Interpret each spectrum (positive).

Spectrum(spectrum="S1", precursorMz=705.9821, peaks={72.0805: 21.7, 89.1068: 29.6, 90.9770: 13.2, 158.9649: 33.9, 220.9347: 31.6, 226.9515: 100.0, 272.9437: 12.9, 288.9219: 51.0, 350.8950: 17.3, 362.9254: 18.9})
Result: By mass alone: 89.1068 C4H13N2+, 72.0805 C4H10N+. Formula: undetermined. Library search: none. It comes off at 0.2 min.

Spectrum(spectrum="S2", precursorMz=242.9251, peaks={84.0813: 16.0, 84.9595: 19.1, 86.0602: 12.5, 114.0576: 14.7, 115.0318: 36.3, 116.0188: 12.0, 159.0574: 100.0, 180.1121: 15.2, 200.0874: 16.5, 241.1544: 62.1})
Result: Formula: undetermined. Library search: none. It comes off at 0.2 min.

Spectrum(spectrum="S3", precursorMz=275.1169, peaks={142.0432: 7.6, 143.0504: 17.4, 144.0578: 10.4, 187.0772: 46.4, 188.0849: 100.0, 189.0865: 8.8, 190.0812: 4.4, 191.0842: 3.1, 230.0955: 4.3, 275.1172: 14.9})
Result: Ranked ion formulas (unconfirmed): C10H19N4O3S+ (score 0.43, explains 82%). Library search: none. It comes off at 0.3 min.

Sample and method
Source: Acinonyx jubatus
Mass spectrometer: maXis
Study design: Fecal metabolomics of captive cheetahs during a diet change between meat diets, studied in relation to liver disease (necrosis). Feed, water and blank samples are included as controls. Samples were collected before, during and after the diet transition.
Material: feces
Treatment: original diet (Special Beef)
Method: C18 positive ESI maXis
Health: healthy
Dataset: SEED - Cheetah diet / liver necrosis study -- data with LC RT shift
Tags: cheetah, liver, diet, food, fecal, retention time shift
